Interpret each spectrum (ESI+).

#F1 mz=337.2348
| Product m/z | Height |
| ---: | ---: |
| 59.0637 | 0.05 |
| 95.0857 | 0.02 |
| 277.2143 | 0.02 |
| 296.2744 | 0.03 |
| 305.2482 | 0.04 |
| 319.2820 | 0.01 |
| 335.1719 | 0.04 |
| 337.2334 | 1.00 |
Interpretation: The ion is C18H34NaO4+. This ion alone may not settle the call. Retention 2.4 min.

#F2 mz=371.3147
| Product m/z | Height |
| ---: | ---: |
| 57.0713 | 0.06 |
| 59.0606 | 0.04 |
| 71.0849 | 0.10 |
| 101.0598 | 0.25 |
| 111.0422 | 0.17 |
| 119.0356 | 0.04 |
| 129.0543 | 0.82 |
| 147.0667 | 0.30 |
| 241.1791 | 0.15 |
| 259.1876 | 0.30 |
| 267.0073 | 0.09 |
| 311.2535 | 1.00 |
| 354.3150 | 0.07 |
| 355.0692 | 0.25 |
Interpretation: The ion is C22H43O4+. This scan alone may not settle the call. Retention 2.4 min.

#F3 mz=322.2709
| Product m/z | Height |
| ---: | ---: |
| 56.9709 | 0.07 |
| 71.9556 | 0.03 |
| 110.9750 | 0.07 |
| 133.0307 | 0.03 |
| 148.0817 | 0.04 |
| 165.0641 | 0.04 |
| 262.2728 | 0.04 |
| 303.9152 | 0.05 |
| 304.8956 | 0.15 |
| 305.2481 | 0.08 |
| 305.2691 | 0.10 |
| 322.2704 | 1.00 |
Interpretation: The ion is C18H37NNaO2+. This ion alone may not settle the call. Retention 2.4 min.

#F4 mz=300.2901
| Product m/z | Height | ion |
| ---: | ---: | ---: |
| 57.0738 | 0.03 |  |
| 71.0861 | 0.03 | C5H11+ |
| 81.0734 | 0.03 |  |
| 89.0601 | 0.03 |  |
| 109.1016 | 0.03 | C8H13+ |
| 130.9393 | 0.04 |  |
| 149.1313 | 0.02 | C11H17+ |
| 186.0925 | 0.03 |  |
| 214.1237 | 0.04 |  |
| 244.0676 | 0.03 |  |
| 254.2828 | 0.10 | C17H36N+ loss of CH2O2 |
| 265.2482 | 0.05 |  |
| 270.2796 | 0.17 | C17H36NO+ loss of CH2O |
| 282.2773 | 0.22 | C18H36NO+ loss of H2O |
| 282.3134 | 0.03 |  |
| 283.1734 | 0.11 |  |
| 283.2621 | 0.10 | C18H35O2+ loss of NH3 |
| 300.2894 | 1.00 | C18H38NO2+ precursor |
Interpretation: Ion C18H38NO2+, likely [M+H]+ of C18H37NO2; structure open. Retention 2.5 min.

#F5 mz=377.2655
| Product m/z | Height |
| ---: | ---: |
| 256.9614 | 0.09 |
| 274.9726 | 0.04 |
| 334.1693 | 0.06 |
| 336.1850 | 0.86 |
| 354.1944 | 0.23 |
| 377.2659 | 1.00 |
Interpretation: Ion formula probably C21H38NaO4+. This ion alone may not settle the call. Retention 2.5 min.

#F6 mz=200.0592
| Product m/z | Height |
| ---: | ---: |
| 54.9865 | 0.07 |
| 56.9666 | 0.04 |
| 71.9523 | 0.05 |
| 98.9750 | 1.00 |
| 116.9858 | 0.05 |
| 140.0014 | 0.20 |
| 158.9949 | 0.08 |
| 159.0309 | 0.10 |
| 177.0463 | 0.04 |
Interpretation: Probably not a sample metabolite as such: calcium adduct ion, CaC7H14NO3+. Retention 2.6 min.

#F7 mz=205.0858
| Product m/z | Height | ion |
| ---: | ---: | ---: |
| 65.0409 | 0.08 |  |
| 121.0278 | 0.11 | C7H5O2+ loss of C5H8O |
| 128.9564 | 0.05 |  |
| 149.0226 | 1.00 | C8H5O3+ loss of C4H8 |
Interpretation: Likely Monobutyl phthalate, CCCCOC(=O)c1ccccc1C(=O)O or a close isomer (C12H14O4, [M+H-H2O]+). Retention 3.0 min.
Structure candidates for C12H14O4 [M+H-H2O]+, most likely first: Monobutyl phthalate, CCCCOC(=O)c1ccccc1C(=O)O, p=39%; other, p=61%

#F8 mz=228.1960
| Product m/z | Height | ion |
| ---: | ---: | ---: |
| 55.0558 | 0.26 |  |
| 67.0559 | 0.30 |  |
| 69.0704 | 0.11 | C5H9+ |
| 79.0550 | 0.15 | C6H7+ |
| 81.0702 | 0.20 | C6H9+ |
| 83.0856 | 0.19 | C6H11+ |
| 93.0694 | 0.11 | C7H9+ |
| 95.0853 | 0.58 | C7H11+ |
| 109.1003 | 0.26 | C8H13+ |
| 119.0852 | 0.11 | C9H11+ |
| 133.0997 | 0.11 | C10H13+ loss of C3H13NO2 |
| 137.0941 | 0.10 |  |
| 147.1149 | 0.09 |  |
| 149.1301 | 0.08 |  |
| 175.1460 | 0.68 |  |
| 193.1579 | 0.39 | C13H21O+ loss of H2O + NH3 |
| 211.1685 | 0.25 | C13H23O2+ loss of NH3 |
| 228.1939 | 1.00 | C13H26NO2+ precursor |
Interpretation: The ion is C13H26NO2+. Class: Fatty Acyls. Retention 3.1 min.

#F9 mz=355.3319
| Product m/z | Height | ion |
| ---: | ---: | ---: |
| 57.0710 | 0.02 |  |
| 59.0702 | 0.02 |  |
| 71.0604 | 0.17 | C3H7N2+ |
| 72.0452 | 0.07 | C3H6NO+ |
| 89.0722 | 0.08 |  |
| 97.1029 | 0.01 |  |
| 166.0754 | 0.02 |  |
| 167.0900 | 0.02 |  |
| 186.9920 | 0.04 |  |
| 252.9214 | 0.06 |  |
| 295.1933 | 0.09 |  |
| 305.2846 | 0.07 |  |
| 310.3105 | 0.44 | C20H40NO+ loss of CH3NO |
| 323.2587 | 0.05 |  |
| 337.3219 | 0.10 | C21H41N2O+ loss of H2O |
| 338.2038 | 0.03 |  |
| 355.3326 | 1.00 | C21H43N2O2+ precursor |
Interpretation: Ion formula probably C21H43N2O2+. Retention 3.1 min.
Structure candidates for C21H42N2O2 [M+H]+, most likely first: 3-hydroxy-2-[[(Z)-octadec-9-enyl]amino]propanamide, CCCCCCCCC=CCCCCCCCCNC(CO)C(N)=O, p=10%; other, p=90%

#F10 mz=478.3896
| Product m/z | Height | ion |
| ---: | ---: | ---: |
| 59.0677 | 0.04 |  |
| 88.1125 | 0.91 | C5H14N+ |
| 149.0192 | 0.06 |  |
| 167.9921 | 0.08 |  |
| 281.0480 | 0.08 |  |
| 310.2820 | 0.12 |  |
| 311.2848 | 0.18 |  |
| 358.2618 | 0.04 |  |
| 358.2839 | 0.05 |  |
| 373.2308 | 0.05 |  |
| 374.2855 | 0.15 |  |
| 442.2133 | 0.08 |  |
| 443.2728 | 0.05 |  |
| 443.3307 | 0.23 |  |
| 460.2247 | 0.08 |  |
| 460.3800 | 0.08 | C29H50NO3+ loss of H2O |
| 478.3864 | 1.00 | C29H52NO4+ precursor |
Interpretation: Ion formula probably C29H52NO4+. Retention 3.1 min.

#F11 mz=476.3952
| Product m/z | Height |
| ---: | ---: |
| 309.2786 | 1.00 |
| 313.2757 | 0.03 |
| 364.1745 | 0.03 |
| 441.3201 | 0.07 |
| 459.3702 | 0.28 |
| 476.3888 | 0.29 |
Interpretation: The ion is C26H54NO6+. This scan alone may not settle the call. Much of the strong signal is not assigned to this ion. Retention 3.2 min.

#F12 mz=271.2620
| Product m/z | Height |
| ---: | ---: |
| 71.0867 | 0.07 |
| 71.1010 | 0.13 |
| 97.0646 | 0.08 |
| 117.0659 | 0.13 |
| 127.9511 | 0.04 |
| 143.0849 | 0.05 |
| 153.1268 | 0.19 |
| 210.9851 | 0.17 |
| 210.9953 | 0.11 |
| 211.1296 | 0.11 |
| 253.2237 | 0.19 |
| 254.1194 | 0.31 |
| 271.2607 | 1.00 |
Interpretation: The ion is C17H35O2+. This scan alone may not settle the call. Retention 3.2 min.

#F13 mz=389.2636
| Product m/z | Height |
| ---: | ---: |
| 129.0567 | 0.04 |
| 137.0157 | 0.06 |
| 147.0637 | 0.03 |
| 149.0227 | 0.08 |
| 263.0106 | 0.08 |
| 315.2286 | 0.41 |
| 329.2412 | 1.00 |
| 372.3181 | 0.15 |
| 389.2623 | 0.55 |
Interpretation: Losses from the precursor: C2H4O2 to 329.2412. Candidate ion formulas, none certain: C19H37N2O6+, score 0.10. Retention 3.2 min.

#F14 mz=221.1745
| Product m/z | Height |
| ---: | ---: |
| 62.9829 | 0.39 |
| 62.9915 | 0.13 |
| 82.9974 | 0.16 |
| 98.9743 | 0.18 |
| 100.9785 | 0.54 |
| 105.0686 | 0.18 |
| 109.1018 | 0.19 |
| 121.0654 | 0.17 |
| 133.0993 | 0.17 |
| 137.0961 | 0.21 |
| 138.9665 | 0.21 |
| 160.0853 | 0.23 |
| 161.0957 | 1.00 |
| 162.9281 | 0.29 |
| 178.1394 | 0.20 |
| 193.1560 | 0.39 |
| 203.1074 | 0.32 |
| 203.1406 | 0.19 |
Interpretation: No confident match or formula. Retention 3.3 min.

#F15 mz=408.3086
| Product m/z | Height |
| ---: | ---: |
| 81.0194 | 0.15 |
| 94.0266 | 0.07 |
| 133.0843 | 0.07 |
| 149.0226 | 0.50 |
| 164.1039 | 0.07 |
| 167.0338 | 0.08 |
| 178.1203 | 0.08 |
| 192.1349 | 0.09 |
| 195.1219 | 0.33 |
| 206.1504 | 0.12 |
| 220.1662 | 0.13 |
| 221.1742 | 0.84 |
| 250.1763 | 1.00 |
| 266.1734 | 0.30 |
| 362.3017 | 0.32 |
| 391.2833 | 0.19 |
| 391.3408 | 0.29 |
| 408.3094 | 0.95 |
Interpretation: Losses from the precursor: CH2O2 to 362.3017. Candidate ion formulas, none certain: C22H43NNaO4+, score 0.12. Retention 3.4 min.

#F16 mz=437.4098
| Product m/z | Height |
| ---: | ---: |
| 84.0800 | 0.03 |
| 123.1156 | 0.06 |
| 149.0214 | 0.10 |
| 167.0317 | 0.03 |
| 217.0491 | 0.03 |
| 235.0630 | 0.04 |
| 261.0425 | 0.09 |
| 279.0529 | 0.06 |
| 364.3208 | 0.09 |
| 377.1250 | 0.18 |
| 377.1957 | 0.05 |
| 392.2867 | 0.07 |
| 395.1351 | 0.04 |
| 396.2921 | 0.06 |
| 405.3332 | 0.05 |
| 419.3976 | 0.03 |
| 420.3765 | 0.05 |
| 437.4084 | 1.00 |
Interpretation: Losses from the precursor: H2O to 419.3976. Fragments with one fitting formula: 84.0800 C5H10N+. Retention 3.5 min.

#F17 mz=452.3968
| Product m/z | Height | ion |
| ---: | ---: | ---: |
| 89.0596 | 0.10 |  |
| 133.0857 | 0.09 |  |
| 177.1110 | 0.13 |  |
| 179.1026 | 0.03 |  |
| 239.1470 | 0.69 | C10H23O6+ |
| 317.2003 | 0.03 |  |
| 334.2144 | 0.04 |  |
| 392.1743 | 0.06 |  |
| 399.3266 | 0.04 |  |
| 417.3423 | 0.06 |  |
| 434.3822 | 0.06 | C24H52NO5+ loss of H2O |
| 435.3210 | 0.03 |  |
| 435.3623 | 0.32 |  |
| 435.3884 | 0.15 |  |
| 452.3915 | 1.00 | C24H54NO6+ precursor |
Interpretation: Tentatively CCCCCCCCCCCCCCOCCOCCOCCOCCOCCO or a related isomer (C24H50O6, [M+NH4]+). Class: Organooxygen compounds. Retention 3.5 min.
Structure candidates for C24H50O6 [M+NH4]+, most likely first: CCCCCCCCCCCCCCOCCOCCOCCOCCOCCO, p=43%; CCCCCCCCCCCCC(C)OCCOCCOCCOCCOCCO (in silico), p=5%; other, p=52%

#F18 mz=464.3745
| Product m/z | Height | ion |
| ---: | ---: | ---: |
| 74.0969 | 0.45 | C4H12N+ |
| 88.1117 | 0.05 | C5H14N+ |
| 171.1367 | 0.11 | C10H19O2+ |
| 180.9782 | 0.03 |  |
| 306.2731 | 0.07 |  |
| 343.0391 | 0.02 |  |
| 376.3258 | 0.02 |  |
| 377.2778 | 0.05 |  |
| 404.2447 | 0.03 |  |
| 423.3229 | 0.08 |  |
| 429.3742 | 0.03 |  |
| 447.1106 | 0.02 |  |
| 447.3344 | 0.02 |  |
| 447.3710 | 0.02 |  |
| 464.3723 | 1.00 | C28H50NO4+ precursor |
Interpretation: Ion formula probably C28H50NO4+. This scan alone may not settle the call. Retention 3.5 min.

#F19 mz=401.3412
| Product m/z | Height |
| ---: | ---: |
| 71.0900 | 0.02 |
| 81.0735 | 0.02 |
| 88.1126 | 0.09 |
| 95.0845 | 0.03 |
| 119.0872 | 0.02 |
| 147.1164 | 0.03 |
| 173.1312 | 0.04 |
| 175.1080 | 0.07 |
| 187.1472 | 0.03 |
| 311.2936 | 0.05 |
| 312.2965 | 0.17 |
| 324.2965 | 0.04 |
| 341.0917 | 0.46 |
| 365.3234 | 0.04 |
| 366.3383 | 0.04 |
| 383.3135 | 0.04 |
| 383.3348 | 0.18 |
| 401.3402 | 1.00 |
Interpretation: Ion C27H45O2+, likely [M+H]+ of C27H44O2; structure open. Retention 3.5 min.

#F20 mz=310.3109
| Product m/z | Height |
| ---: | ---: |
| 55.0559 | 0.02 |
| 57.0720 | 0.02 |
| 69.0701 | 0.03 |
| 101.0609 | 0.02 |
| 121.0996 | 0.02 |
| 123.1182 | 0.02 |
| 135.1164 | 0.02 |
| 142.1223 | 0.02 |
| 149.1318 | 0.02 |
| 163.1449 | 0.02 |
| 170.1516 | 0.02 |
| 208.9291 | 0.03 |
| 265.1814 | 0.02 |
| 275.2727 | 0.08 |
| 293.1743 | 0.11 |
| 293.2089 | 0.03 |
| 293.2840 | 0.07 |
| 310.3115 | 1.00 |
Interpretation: The ion is C20H40NO+. Retention 3.7 min.

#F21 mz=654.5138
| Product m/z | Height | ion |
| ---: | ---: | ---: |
| 133.0828 | 0.02 |  |
| 311.2933 | 0.62 | C20H39O2+ |
| 581.2454 | 0.05 |  |
| 637.3041 | 0.11 |  |
| 637.4879 | 0.17 | C34H69O10+ loss of NH3 |
| 654.5115 | 1.00 | C34H72NO10+ precursor |
Interpretation: Tentatively CCCCCCCCCCCCCCCCCC(=O)OCCOCCOCCOCCOCCOCCOCCOCCO or a related isomer (C34H68O10, [M+NH4]+). Class: Fatty Acyls. Retention 3.7 min.
Structure candidates for C34H68O10 [M+NH4]+, most likely first: CCCCCCCCCCCCCCCCCC(=O)OCCOCCOCCOCCOCCOCCOCCOCCO, p=69%; CC(C)CCCCCCCCCCCCCCC(=O)OCCOCCOCCOCCOCCOCCOCCOCCO, p=5%; other, p=26%

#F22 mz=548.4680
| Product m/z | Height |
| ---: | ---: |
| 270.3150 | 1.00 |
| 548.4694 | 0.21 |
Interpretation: Candidate ion formulas, none certain: C34H62NO4+, score 0.58. Retention 3.7 min.

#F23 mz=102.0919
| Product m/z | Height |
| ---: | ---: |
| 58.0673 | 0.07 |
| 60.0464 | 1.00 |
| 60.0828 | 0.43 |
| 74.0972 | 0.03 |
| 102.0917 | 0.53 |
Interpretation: Ion formula probably C5H12NO+. Retention 3.8 min.

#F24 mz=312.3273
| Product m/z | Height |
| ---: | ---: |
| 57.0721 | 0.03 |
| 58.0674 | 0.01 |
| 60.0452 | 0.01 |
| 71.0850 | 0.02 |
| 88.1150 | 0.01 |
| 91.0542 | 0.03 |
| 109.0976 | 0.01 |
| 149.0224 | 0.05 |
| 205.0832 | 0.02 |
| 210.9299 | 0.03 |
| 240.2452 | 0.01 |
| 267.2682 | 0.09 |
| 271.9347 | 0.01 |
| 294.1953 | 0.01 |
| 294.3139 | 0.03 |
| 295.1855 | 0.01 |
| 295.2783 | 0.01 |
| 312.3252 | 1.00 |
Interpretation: Ion formula probably C20H42NO+. This scan alone may not settle the call. Retention 3.8 min.

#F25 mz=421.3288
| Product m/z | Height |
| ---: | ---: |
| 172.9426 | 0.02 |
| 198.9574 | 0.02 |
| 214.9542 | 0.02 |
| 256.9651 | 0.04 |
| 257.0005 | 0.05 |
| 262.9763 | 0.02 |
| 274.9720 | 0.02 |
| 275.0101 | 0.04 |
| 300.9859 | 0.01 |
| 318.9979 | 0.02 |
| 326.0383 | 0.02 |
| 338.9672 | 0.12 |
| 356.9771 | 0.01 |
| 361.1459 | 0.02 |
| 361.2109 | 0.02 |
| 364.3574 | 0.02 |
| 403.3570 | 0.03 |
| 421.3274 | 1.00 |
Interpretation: No annotation. Retention 4.0 min.

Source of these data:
Organism or sample type: Homo sapiens
Medium: delipidated serum DMEM
Material: cells
Time: 24 h
Treatment: oleic acid
Method: QTOF positive mode
Strain: Huh7 Lok cell line
Genotype: non-target control
Dose: 200 uM
Dataset: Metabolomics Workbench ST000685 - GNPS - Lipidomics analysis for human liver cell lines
Tags: Metabolomics Workbench, ST000685, MS analysis
